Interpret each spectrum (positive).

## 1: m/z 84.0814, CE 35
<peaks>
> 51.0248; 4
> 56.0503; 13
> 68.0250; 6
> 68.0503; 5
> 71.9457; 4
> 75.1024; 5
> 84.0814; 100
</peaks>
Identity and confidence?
C5H10N+; most likely C5H9N as [M+H]+. No structure assigned. It comes off at 15.5 min.

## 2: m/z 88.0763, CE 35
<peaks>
> 59.0864; 1
> 63.9724; 1
> 64.0363; 1
> 69.9268; 1
> 70.0659; 4 [C4H8N+ (loss of H2O)]
> 72.0451; 1 [C3H6NO+ (loss of CH4)]
> 72.0816; 1
> 78.8721; 1
> 88.0763; 100 [C4H10NO+ precursor]
</peaks>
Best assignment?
C4H10NO+; most likely C4H9NO as [M+H]+. No structure assigned. It comes off at 15.5 min.

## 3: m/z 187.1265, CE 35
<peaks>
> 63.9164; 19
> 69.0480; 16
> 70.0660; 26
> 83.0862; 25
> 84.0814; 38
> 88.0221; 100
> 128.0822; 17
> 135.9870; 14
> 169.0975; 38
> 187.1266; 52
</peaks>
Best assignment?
Small ions: 84.0814 C5H10N+, 83.0862 C6H11+. It comes off at 15.5 min.

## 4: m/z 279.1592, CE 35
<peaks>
> 57.0707; 6 [C4H9+]
> 149.0236; 100 [C8H5O3+ (loss of C8H18O)]
</peaks>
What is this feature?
C16H23O4+; most likely C16H22O4 as [M+H]+. No structure assigned. It comes off at 15.5 min.
Possible structures for C16H22O4 [M+H]+ (probability): Dibutyl phthalate, CCCCOC(=O)c1ccccc1C(=O)OCCCC, p=30% | Diisobutyl phthalate, CC(C)COC(=O)c1ccccc1C(=O)OCC(C)C, p=11% | none of these, p=59%

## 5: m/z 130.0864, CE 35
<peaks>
> 57.0708; 11 [C4H9+ (loss of C2H3NO2)]
> 60.0453; 27 [C2H6NO+ (loss of C4H6O)]
> 70.0659; 49 [C4H8N+ (loss of C2H4O2)]
> 72.0817; 11 [C4H10N+ (loss of C2H2O2)]
> 74.0972; 13 [C4H12N+ (loss of C2O2)]
> 82.9933; 8
> 84.0451; 26 [C4H6NO+ (loss of C2H6O)]
> 84.0815; 100 [C5H10N+ (loss of CH2O2)]
> 88.0763; 16 [C4H10NO+ (loss of C2H2O)]
> 88.1128; 89
> 89.0372; 8
> 94.9063; 10
> 101.0715; 9
> 130.0868; 52 [C6H12NO2+ precursor]
</peaks>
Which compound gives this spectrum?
C6H12NO2+; most likely C6H11NO2 as [M+H]+. No structure assigned. The spectrum may be mixed. It comes off at 15.5 min.
Possible structures for C6H11NO2 [M+H]+ (probability): 2-iminohexanoic acid, CCCCC(=N)C(=O)O, p=4% | 2-imino-3-methylpentanoic acid, CCC(C)C(=N)C(=O)O, p=4% | Pipecolic acid, O=C(O)C1CCCCN1, p=3% | none of these, p=89%

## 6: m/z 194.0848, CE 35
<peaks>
> 58.0660; 2 [C3H8N+ (loss of C4H8O3S)]
> 59.0500; 3 [C3H7O+ (loss of C4H9NO2S)]
> 71.0738; 4
> 72.0816; 49 [C4H10N+ (loss of C3H6O3S)]
> 123.0114; 26 [C3H7O3S+ (loss of C4H9N)]
> 135.0443; 12
> 147.0808; 5
> 163.0392; 4
> 167.1180; 4
> 194.0849; 100 [C7H16NO3S+ precursor]
</peaks>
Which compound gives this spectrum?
Best ion formula, uncertain: C7H16NO3S+. It comes off at 15.5 min.
Possible structures (probability): 3-[2-hydroxypropyl(methyl)amino]propane-1-sulfonic acid, CC(O)CN(C)CCCS(=O)(=O)O as [M+H-H2O]+, p=15% | C=C[N+](C)(C)CCCS(=O)(=O)O as [M]+ (in silico), p=12% | C[N+](C)(CCO)CCCS(=O)(=O)[O-] as [M+H-H2O]+, p=5% | none of these, p=68%

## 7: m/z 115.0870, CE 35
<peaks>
> 70.0659; 100 [C4H8N+ (loss of CH3NO)]
> 72.0815; 5 [C4H10N+ (loss of HNCO)]
> 79.0549; 4
> 115.0872; 12 [C5H11N2O+ precursor]
</peaks>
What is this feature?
C5H11N2O+; most likely C5H10N2O as [M+H]+. No structure assigned. It comes off at 15.5 min.
Possible structures (probability): 3-aminopiperidin-2-one, NC1CCCNC1=O as [M+H]+, p=20% | prolinamide, NC(=O)C1CCCN1 as [M+H]+, p=6% | Ornithine, NCCCC(N)C(=O)O as [M+H-H2O]+, p=5% | none of these, p=69%

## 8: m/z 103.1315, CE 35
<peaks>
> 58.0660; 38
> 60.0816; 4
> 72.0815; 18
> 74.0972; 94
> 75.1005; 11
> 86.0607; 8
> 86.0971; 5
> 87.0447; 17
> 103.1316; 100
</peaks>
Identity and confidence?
Tentatively Triethylamine, CCN(CC)CC (C6H15N, [M+H]+). What was isolated is the M+1 isotope of that ion. It comes off at 15.5 min.

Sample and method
Sample origin: Bacteroides fragilis
Acquired on: Thermo Q-Exactive HF
Strain: ATCC 25285
Treatment: 13C-labelled inulin tracer
Time: 24 h
Material: microbial cells
Method: HILIC-HRMS
Run details: sample source: Bacteroides fragilis cells
Project: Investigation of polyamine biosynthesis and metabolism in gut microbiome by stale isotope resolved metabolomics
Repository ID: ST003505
